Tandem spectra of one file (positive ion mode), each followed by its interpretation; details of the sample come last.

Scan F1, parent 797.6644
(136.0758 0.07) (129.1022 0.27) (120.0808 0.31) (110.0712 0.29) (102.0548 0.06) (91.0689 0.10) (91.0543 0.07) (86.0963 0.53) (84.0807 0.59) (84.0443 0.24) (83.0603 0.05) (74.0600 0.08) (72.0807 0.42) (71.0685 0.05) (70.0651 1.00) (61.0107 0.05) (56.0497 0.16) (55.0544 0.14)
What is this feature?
Small ions: 136.0758 C8H10NO+, 129.1022 C6H13N2O+, 120.0808 C8H10N+, 110.0712 C5H8N3+, 102.0548 C4H8NO2+, 91.0543 C7H7+, 86.0963 C5H12N+, 84.0807 C5H10N+, 84.0443 C4H6NO+, 83.0603 C4H7N2+, 74.0600 C3H8NO+, 72.0807 C4H10N+, 70.0651 C4H8N+, 56.0497 C3H6N+, 55.0544 C4H7+. Often a marker: 120.0808 (phenylalanine immonium), 110.0712 (histidine immonium), 86.0963 (leucine or isoleucine immonium); isomers are possible. Observed at 307 s.

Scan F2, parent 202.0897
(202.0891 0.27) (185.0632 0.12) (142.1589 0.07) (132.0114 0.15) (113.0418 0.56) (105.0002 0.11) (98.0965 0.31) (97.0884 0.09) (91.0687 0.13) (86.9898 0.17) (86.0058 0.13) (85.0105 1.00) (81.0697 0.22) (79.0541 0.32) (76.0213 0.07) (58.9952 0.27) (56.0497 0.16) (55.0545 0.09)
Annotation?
C9H16NO2S+; most likely C9H15NO2S as [M+H]+. No structure assigned. Likely class: Carboxylic acids and derivatives. Estimated probability 0.73. Observed at 244 s.
Candidates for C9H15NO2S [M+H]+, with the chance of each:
14% C=CCCCC1NC(C(=O)O)CS1 (in silico)
86% other
Fragment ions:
202.0891 C9H16NO2S+ precursor
185.0632 C9H13O2S+
132.0114 C4H6NO2S+
113.0418 C6H9S+
105.0002 C3H5O2S+
98.0965 C6H12N+
86.9898 C3H3OS+
86.0058 C3H4NS+
85.0105 C4H5S+
81.0697 C6H9+
79.0541 C6H7+
76.0213 C2H6NS+
58.9952 C2H3S+
56.0497 C3H6N+
55.0545 C4H7+

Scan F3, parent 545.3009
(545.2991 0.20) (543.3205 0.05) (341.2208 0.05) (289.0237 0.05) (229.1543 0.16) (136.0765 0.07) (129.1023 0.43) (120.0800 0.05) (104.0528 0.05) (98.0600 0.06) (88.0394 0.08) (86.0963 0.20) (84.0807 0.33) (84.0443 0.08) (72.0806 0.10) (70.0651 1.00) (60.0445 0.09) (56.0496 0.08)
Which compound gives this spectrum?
Small ions: 129.1023 C6H13N2O+, 98.0600 C5H8NO+, 88.0394 C3H6NO2+, 86.0963 C5H12N+, 84.0807 C5H10N+, 84.0443 C4H6NO+, 72.0806 C4H10N+, 70.0651 C4H8N+, 60.0445 C2H6NO+, 56.0496 C3H6N+. Often a marker: 86.0963 (leucine or isoleucine immonium), 84.0807 (lysine or pipecolate immonium), 70.0651 (proline immonium); isomers are possible. Observed at 221 s.

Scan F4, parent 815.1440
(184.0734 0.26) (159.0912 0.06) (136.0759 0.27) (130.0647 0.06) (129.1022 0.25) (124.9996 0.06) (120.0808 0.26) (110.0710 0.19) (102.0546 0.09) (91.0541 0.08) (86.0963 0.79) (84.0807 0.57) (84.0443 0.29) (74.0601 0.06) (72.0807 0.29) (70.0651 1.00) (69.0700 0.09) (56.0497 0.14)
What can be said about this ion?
Small ions: 159.0912 C10H11N2+, 136.0759 C8H10NO+, 130.0647 C9H8N+, 129.1022 C6H13N2O+, 120.0808 C8H10N+, 110.0710 C5H8N3+, 102.0546 C4H8NO2+, 91.0541 C7H7+, 86.0963 C5H12N+, 84.0807 C5H10N+, 84.0443 C4H6NO+, 74.0601 C3H8NO+, 72.0807 C4H10N+, 70.0651 C4H8N+, 69.0700 C5H9+, 56.0497 C3H6N+. Often a marker: 136.0759 (tyrosine immonium), 120.0808 (phenylalanine immonium), 110.0710 (histidine immonium); isomers are possible. Observed at 304 s.

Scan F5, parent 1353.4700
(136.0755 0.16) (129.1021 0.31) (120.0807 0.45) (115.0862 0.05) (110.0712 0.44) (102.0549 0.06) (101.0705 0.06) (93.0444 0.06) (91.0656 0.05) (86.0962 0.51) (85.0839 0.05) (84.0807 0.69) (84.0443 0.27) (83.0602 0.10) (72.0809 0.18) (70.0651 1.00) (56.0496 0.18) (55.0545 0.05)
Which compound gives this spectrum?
Small ions: 136.0755 C8H10NO+, 129.1021 C6H13N2O+, 120.0807 C8H10N+, 110.0712 C5H8N3+, 102.0549 C4H8NO2+, 101.0705 C4H9N2O+, 93.0444 C5H5N2+, 86.0962 C5H12N+, 84.0807 C5H10N+, 84.0443 C4H6NO+, 83.0602 C4H7N2+, 72.0809 C4H10N+, 70.0651 C4H8N+, 56.0496 C3H6N+. Often a marker: 136.0755 (tyrosine immonium), 120.0807 (phenylalanine immonium), 110.0712 (histidine immonium); isomers are possible. Observed at 292 s.

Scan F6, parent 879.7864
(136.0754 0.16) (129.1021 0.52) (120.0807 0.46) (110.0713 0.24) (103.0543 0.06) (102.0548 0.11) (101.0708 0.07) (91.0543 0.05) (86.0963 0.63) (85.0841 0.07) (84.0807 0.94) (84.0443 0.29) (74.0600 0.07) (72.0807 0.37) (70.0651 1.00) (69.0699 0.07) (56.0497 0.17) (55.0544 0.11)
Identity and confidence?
Small ions: 136.0754 C8H10NO+, 129.1021 C6H13N2O+, 120.0807 C8H10N+, 110.0713 C5H8N3+, 103.0543 C8H7+, 102.0548 C4H8NO2+, 101.0708 C4H9N2O+, 91.0543 C7H7+, 86.0963 C5H12N+, 84.0807 C5H10N+, 84.0443 C4H6NO+, 74.0600 C3H8NO+, 72.0807 C4H10N+, 70.0651 C4H8N+, 69.0699 C5H9+, 56.0497 C3H6N+, 55.0544 C4H7+. Often a marker: 136.0754 (tyrosine immonium), 120.0807 (phenylalanine immonium), 110.0713 (histidine immonium); isomers are possible. Observed at 310 s.

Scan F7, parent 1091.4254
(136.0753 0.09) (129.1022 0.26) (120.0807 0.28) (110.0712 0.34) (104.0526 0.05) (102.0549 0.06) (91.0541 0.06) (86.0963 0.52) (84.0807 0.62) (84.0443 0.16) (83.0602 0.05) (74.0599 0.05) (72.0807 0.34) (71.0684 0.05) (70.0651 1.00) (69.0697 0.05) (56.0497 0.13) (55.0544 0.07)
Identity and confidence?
Small ions: 136.0753 C8H10NO+, 129.1022 C6H13N2O+, 120.0807 C8H10N+, 110.0712 C5H8N3+, 102.0549 C4H8NO2+, 91.0541 C7H7+, 86.0963 C5H12N+, 84.0807 C5H10N+, 84.0443 C4H6NO+, 74.0599 C3H8NO+, 72.0807 C4H10N+, 70.0651 C4H8N+, 69.0697 C5H9+, 56.0497 C3H6N+, 55.0544 C4H7+. Often a marker: 120.0807 (phenylalanine immonium), 110.0712 (histidine immonium), 86.0963 (leucine or isoleucine immonium); isomers are possible. Observed at 312 s.

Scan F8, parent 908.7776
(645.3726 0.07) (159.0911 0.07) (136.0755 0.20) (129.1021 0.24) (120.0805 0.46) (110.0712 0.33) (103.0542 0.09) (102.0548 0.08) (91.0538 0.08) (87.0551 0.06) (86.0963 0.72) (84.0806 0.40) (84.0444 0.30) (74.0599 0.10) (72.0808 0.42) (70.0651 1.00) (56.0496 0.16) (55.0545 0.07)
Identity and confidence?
Small ions: 159.0911 C10H11N2+, 136.0755 C8H10NO+, 129.1021 C6H13N2O+, 120.0805 C8H10N+, 110.0712 C5H8N3+, 103.0542 C8H7+, 102.0548 C4H8NO2+, 91.0538 C7H7+, 87.0551 C3H7N2O+, 86.0963 C5H12N+, 84.0806 C5H10N+, 84.0444 C4H6NO+, 74.0599 C3H8NO+, 72.0808 C4H10N+, 70.0651 C4H8N+, 56.0496 C3H6N+, 55.0545 C4H7+. Often a marker: 136.0755 (tyrosine immonium), 120.0805 (phenylalanine immonium), 110.0712 (histidine immonium); isomers are possible. Observed at 317 s.

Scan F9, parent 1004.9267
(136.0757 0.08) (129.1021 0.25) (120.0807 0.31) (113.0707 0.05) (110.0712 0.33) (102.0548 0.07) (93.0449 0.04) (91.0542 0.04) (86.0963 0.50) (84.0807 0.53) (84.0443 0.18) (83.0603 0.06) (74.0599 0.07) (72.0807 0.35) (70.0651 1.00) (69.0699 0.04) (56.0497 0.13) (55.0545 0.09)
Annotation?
Small ions: 136.0757 C8H10NO+, 129.1021 C6H13N2O+, 120.0807 C8H10N+, 110.0712 C5H8N3+, 102.0548 C4H8NO2+, 86.0963 C5H12N+, 84.0807 C5H10N+, 84.0443 C4H6NO+, 83.0603 C4H7N2+, 74.0599 C3H8NO+, 72.0807 C4H10N+, 70.0651 C4H8N+, 56.0497 C3H6N+, 55.0545 C4H7+. Often a marker: 120.0807 (phenylalanine immonium), 110.0712 (histidine immonium), 86.0963 (leucine or isoleucine immonium); isomers are possible. Observed at 310 s.

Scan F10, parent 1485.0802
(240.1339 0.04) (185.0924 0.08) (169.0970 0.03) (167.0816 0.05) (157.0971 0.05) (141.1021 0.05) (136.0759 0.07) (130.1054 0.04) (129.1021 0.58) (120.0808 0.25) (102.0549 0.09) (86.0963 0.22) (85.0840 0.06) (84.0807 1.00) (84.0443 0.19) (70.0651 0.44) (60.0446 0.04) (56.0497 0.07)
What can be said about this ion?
Small ions: 136.0759 C8H10NO+, 129.1021 C6H13N2O+, 120.0808 C8H10N+, 102.0549 C4H8NO2+, 86.0963 C5H12N+, 84.0807 C5H10N+, 84.0443 C4H6NO+, 70.0651 C4H8N+, 56.0497 C3H6N+. Often a marker: 120.0808 (phenylalanine immonium), 86.0963 (leucine or isoleucine immonium), 84.0807 (lysine or pipecolate immonium); isomers are possible. Observed at 318 s.

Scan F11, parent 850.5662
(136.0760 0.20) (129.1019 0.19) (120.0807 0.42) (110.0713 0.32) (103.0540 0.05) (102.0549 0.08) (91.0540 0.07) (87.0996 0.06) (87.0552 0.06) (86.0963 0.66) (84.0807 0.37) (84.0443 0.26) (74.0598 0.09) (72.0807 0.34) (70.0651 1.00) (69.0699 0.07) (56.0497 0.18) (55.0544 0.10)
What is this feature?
Small ions: 136.0760 C8H10NO+, 129.1019 C6H13N2O+, 120.0807 C8H10N+, 110.0713 C5H8N3+, 103.0540 C8H7+, 102.0549 C4H8NO2+, 91.0540 C7H7+, 87.0552 C3H7N2O+, 86.0963 C5H12N+, 84.0807 C5H10N+, 84.0443 C4H6NO+, 74.0598 C3H8NO+, 72.0807 C4H10N+, 70.0651 C4H8N+, 69.0699 C5H9+, 56.0497 C3H6N+, 55.0544 C4H7+. Often a marker: 136.0760 (tyrosine immonium), 120.0807 (phenylalanine immonium), 110.0713 (histidine immonium); isomers are possible. Observed at 316 s.

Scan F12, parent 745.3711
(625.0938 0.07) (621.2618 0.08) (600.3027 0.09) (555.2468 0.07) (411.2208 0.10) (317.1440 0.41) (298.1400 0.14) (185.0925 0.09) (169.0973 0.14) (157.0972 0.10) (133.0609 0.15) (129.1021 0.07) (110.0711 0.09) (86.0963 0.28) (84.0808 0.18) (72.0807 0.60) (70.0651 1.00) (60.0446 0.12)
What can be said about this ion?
Small ions: 169.0973 C8H13N2O2+, 157.0972 C7H13N2O2+, 129.1021 C6H13N2O+, 110.0711 C5H8N3+, 86.0963 C5H12N+, 84.0808 C5H10N+, 72.0807 C4H10N+, 70.0651 C4H8N+, 60.0446 C2H6NO+. Often a marker: 86.0963 (leucine or isoleucine immonium), 84.0808 (lysine or pipecolate immonium), 70.0651 (proline immonium); isomers are possible. Observed at 235 s.

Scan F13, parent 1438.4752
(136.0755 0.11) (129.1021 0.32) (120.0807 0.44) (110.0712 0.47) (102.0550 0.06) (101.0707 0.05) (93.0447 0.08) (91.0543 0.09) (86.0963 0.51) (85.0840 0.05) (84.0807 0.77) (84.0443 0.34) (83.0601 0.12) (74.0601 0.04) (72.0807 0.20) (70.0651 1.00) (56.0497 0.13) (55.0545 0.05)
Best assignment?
Small ions: 136.0755 C8H10NO+, 129.1021 C6H13N2O+, 120.0807 C8H10N+, 110.0712 C5H8N3+, 102.0550 C4H8NO2+, 93.0447 C5H5N2+, 91.0543 C7H7+, 86.0963 C5H12N+, 84.0807 C5H10N+, 84.0443 C4H6NO+, 83.0601 C4H7N2+, 72.0807 C4H10N+, 70.0651 C4H8N+, 56.0497 C3H6N+. Often a marker: 120.0807 (phenylalanine immonium), 110.0712 (histidine immonium), 86.0963 (leucine or isoleucine immonium); isomers are possible. Observed at 292 s.

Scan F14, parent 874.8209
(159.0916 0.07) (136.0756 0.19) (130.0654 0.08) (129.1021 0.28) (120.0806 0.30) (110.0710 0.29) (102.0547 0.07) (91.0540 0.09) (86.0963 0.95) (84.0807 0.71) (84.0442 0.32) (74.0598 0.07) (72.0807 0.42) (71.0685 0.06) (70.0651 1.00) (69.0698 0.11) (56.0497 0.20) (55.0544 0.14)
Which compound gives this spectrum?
Small ions: 159.0916 C10H11N2+, 136.0756 C8H10NO+, 130.0654 C9H8N+, 129.1021 C6H13N2O+, 120.0806 C8H10N+, 110.0710 C5H8N3+, 102.0547 C4H8NO2+, 91.0540 C7H7+, 86.0963 C5H12N+, 84.0807 C5H10N+, 84.0442 C4H6NO+, 74.0598 C3H8NO+, 72.0807 C4H10N+, 70.0651 C4H8N+, 69.0698 C5H9+, 56.0497 C3H6N+, 55.0544 C4H7+. Often a marker: 136.0756 (tyrosine immonium), 120.0806 (phenylalanine immonium), 110.0710 (histidine immonium); isomers are possible. Observed at 307 s.

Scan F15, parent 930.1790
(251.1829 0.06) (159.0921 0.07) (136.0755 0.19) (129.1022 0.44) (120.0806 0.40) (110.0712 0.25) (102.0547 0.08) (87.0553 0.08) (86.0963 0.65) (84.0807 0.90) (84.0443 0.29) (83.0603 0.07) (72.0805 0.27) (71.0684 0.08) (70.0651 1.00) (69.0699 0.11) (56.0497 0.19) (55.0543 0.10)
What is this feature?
Small ions: 159.0921 C10H11N2+, 136.0755 C8H10NO+, 129.1022 C6H13N2O+, 120.0806 C8H10N+, 110.0712 C5H8N3+, 102.0547 C4H8NO2+, 87.0553 C3H7N2O+, 86.0963 C5H12N+, 84.0807 C5H10N+, 84.0443 C4H6NO+, 83.0603 C4H7N2+, 72.0805 C4H10N+, 70.0651 C4H8N+, 69.0699 C5H9+, 56.0497 C3H6N+, 55.0543 C4H7+. Often a marker: 136.0755 (tyrosine immonium), 120.0806 (phenylalanine immonium), 110.0712 (histidine immonium); isomers are possible. Observed at 308 s.

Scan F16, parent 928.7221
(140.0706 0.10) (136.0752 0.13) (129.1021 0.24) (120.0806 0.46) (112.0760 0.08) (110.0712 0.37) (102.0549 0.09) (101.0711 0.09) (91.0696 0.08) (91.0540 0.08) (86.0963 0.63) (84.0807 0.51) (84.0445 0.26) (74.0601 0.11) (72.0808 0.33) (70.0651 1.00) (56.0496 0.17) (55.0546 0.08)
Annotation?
Small ions: 140.0706 C7H10NO2+, 136.0752 C8H10NO+, 129.1021 C6H13N2O+, 120.0806 C8H10N+, 112.0760 C6H10NO+, 110.0712 C5H8N3+, 102.0549 C4H8NO2+, 101.0711 C4H9N2O+, 91.0540 C7H7+, 86.0963 C5H12N+, 84.0807 C5H10N+, 84.0445 C4H6NO+, 74.0601 C3H8NO+, 72.0808 C4H10N+, 70.0651 C4H8N+, 56.0496 C3H6N+, 55.0546 C4H7+. Often a marker: 120.0806 (phenylalanine immonium), 110.0712 (histidine immonium), 86.0963 (leucine or isoleucine immonium); isomers are possible. Observed at 315 s.

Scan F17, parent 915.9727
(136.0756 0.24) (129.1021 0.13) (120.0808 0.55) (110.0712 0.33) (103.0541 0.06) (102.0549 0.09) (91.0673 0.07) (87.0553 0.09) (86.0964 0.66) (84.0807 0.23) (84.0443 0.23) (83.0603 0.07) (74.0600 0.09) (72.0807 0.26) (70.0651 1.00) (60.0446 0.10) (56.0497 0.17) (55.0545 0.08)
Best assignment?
Small ions: 136.0756 C8H10NO+, 129.1021 C6H13N2O+, 120.0808 C8H10N+, 110.0712 C5H8N3+, 103.0541 C8H7+, 102.0549 C4H8NO2+, 87.0553 C3H7N2O+, 86.0964 C5H12N+, 84.0807 C5H10N+, 84.0443 C4H6NO+, 83.0603 C4H7N2+, 74.0600 C3H8NO+, 72.0807 C4H10N+, 70.0651 C4H8N+, 60.0446 C2H6NO+, 56.0497 C3H6N+, 55.0545 C4H7+. Often a marker: 136.0756 (tyrosine immonium), 120.0808 (phenylalanine immonium), 110.0712 (histidine immonium); isomers are possible. Observed at 318 s.

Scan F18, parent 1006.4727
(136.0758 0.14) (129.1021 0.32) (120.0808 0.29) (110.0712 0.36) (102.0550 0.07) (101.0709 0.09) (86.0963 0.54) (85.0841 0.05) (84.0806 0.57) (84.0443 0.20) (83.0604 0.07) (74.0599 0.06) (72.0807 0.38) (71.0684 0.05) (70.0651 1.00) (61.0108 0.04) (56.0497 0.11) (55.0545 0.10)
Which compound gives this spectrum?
Small ions: 136.0758 C8H10NO+, 129.1021 C6H13N2O+, 120.0808 C8H10N+, 110.0712 C5H8N3+, 102.0550 C4H8NO2+, 101.0709 C4H9N2O+, 86.0963 C5H12N+, 84.0806 C5H10N+, 84.0443 C4H6NO+, 83.0604 C4H7N2+, 74.0599 C3H8NO+, 72.0807 C4H10N+, 70.0651 C4H8N+, 56.0497 C3H6N+, 55.0545 C4H7+. Often a marker: 120.0808 (phenylalanine immonium), 110.0712 (histidine immonium), 86.0963 (leucine or isoleucine immonium); isomers are possible. Observed at 314 s.

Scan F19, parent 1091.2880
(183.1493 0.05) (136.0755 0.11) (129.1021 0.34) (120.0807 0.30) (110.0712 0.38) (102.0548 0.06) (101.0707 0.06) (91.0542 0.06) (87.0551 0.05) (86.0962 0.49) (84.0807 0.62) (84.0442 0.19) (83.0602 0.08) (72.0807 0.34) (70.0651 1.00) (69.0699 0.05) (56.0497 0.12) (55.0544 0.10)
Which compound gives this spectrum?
Small ions: 136.0755 C8H10NO+, 129.1021 C6H13N2O+, 120.0807 C8H10N+, 110.0712 C5H8N3+, 102.0548 C4H8NO2+, 101.0707 C4H9N2O+, 91.0542 C7H7+, 86.0962 C5H12N+, 84.0807 C5H10N+, 84.0442 C4H6NO+, 83.0602 C4H7N2+, 72.0807 C4H10N+, 70.0651 C4H8N+, 56.0497 C3H6N+, 55.0544 C4H7+. Often a marker: 120.0807 (phenylalanine immonium), 110.0712 (histidine immonium), 86.0962 (leucine or isoleucine immonium); isomers are possible. Observed at 313 s.

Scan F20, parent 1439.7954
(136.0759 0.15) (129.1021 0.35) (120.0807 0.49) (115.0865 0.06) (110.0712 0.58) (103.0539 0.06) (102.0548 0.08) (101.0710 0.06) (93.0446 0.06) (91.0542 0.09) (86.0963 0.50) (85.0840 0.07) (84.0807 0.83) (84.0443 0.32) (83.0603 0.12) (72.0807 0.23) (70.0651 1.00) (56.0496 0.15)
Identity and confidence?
Small ions: 136.0759 C8H10NO+, 129.1021 C6H13N2O+, 120.0807 C8H10N+, 115.0865 C5H11N2O+, 110.0712 C5H8N3+, 103.0539 C8H7+, 102.0548 C4H8NO2+, 101.0710 C4H9N2O+, 93.0446 C5H5N2+, 91.0542 C7H7+, 86.0963 C5H12N+, 84.0807 C5H10N+, 84.0443 C4H6NO+, 83.0603 C4H7N2+, 72.0807 C4H10N+, 70.0651 C4H8N+, 56.0496 C3H6N+. Often a marker: 120.0807 (phenylalanine immonium), 110.0712 (histidine immonium), 86.0963 (leucine or isoleucine immonium); isomers are possible. Observed at 291 s.

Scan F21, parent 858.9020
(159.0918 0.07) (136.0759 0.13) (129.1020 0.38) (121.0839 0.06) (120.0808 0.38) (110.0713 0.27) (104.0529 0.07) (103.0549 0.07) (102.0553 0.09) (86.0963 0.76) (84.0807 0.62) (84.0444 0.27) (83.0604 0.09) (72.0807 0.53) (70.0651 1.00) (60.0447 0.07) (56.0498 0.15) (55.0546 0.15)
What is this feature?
Small ions: 159.0918 C10H11N2+, 136.0759 C8H10NO+, 129.1020 C6H13N2O+, 120.0808 C8H10N+, 110.0713 C5H8N3+, 102.0553 C4H8NO2+, 86.0963 C5H12N+, 84.0807 C5H10N+, 84.0444 C4H6NO+, 83.0604 C4H7N2+, 72.0807 C4H10N+, 70.0651 C4H8N+, 60.0447 C2H6NO+, 56.0498 C3H6N+, 55.0546 C4H7+. Often a marker: 120.0808 (phenylalanine immonium), 110.0713 (histidine immonium), 86.0963 (leucine or isoleucine immonium); isomers are possible. Observed at 309 s.

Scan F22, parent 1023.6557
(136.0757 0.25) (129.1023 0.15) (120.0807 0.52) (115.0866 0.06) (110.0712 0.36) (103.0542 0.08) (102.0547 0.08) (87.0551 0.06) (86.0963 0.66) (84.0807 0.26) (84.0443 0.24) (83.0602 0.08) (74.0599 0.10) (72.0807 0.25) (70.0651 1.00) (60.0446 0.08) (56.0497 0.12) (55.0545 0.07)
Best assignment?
Small ions: 136.0757 C8H10NO+, 129.1023 C6H13N2O+, 120.0807 C8H10N+, 115.0866 C5H11N2O+, 110.0712 C5H8N3+, 103.0542 C8H7+, 102.0547 C4H8NO2+, 87.0551 C3H7N2O+, 86.0963 C5H12N+, 84.0807 C5H10N+, 84.0443 C4H6NO+, 83.0602 C4H7N2+, 74.0599 C3H8NO+, 72.0807 C4H10N+, 70.0651 C4H8N+, 60.0446 C2H6NO+, 56.0497 C3H6N+, 55.0545 C4H7+. Often a marker: 136.0757 (tyrosine immonium), 120.0807 (phenylalanine immonium), 110.0712 (histidine immonium); isomers are possible. Observed at 318 s.

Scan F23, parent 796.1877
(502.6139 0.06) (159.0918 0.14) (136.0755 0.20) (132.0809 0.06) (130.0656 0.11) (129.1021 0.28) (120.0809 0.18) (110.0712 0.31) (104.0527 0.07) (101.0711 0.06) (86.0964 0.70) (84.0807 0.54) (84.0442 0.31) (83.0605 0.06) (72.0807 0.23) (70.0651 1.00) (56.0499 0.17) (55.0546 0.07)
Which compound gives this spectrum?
Small ions: 159.0918 C10H11N2+, 136.0755 C8H10NO+, 132.0809 C9H10N+, 129.1021 C6H13N2O+, 120.0809 C8H10N+, 110.0712 C5H8N3+, 101.0711 C4H9N2O+, 86.0964 C5H12N+, 84.0807 C5H10N+, 84.0442 C4H6NO+, 83.0605 C4H7N2+, 72.0807 C4H10N+, 70.0651 C4H8N+, 56.0499 C3H6N+, 55.0546 C4H7+. Often a marker: 136.0755 (tyrosine immonium), 120.0809 (phenylalanine immonium), 110.0712 (histidine immonium); isomers are possible. Observed at 303 s.

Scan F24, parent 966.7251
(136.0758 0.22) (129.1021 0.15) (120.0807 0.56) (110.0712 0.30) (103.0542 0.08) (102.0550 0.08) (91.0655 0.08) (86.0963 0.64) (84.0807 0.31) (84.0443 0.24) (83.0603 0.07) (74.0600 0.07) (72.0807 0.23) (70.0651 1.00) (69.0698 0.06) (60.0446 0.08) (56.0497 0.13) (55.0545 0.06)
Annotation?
Small ions: 136.0758 C8H10NO+, 129.1021 C6H13N2O+, 120.0807 C8H10N+, 110.0712 C5H8N3+, 103.0542 C8H7+, 102.0550 C4H8NO2+, 86.0963 C5H12N+, 84.0807 C5H10N+, 84.0443 C4H6NO+, 83.0603 C4H7N2+, 74.0600 C3H8NO+, 72.0807 C4H10N+, 70.0651 C4H8N+, 69.0698 C5H9+, 60.0446 C2H6NO+, 56.0497 C3H6N+, 55.0545 C4H7+. Often a marker: 136.0758 (tyrosine immonium), 120.0807 (phenylalanine immonium), 110.0712 (histidine immonium); isomers are possible. Observed at 317 s.

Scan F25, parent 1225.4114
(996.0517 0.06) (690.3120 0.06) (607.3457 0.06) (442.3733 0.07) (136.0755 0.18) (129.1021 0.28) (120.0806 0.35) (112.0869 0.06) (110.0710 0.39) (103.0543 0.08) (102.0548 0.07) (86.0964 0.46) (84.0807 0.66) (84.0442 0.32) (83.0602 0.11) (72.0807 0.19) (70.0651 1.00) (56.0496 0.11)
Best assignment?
Small ions: 136.0755 C8H10NO+, 129.1021 C6H13N2O+, 120.0806 C8H10N+, 112.0869 C5H10N3+, 110.0710 C5H8N3+, 103.0543 C8H7+, 102.0548 C4H8NO2+, 86.0964 C5H12N+, 84.0807 C5H10N+, 84.0442 C4H6NO+, 83.0602 C4H7N2+, 72.0807 C4H10N+, 70.0651 C4H8N+, 56.0496 C3H6N+. Often a marker: 136.0755 (tyrosine immonium), 120.0806 (phenylalanine immonium), 110.0710 (histidine immonium); isomers are possible. Observed at 290 s.

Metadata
Sample origin: Mus musculus
Acquired on: Q Exactive
Study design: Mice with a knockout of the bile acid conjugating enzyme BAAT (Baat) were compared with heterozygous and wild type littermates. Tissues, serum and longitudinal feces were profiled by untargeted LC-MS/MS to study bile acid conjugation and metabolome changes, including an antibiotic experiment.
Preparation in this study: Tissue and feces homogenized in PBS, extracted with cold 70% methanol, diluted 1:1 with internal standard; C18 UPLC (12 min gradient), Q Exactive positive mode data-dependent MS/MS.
Sample metadata: material: kidney; extract: 70% methanol; genotype: wild type
Title: BAAT knockout mouse metabolome
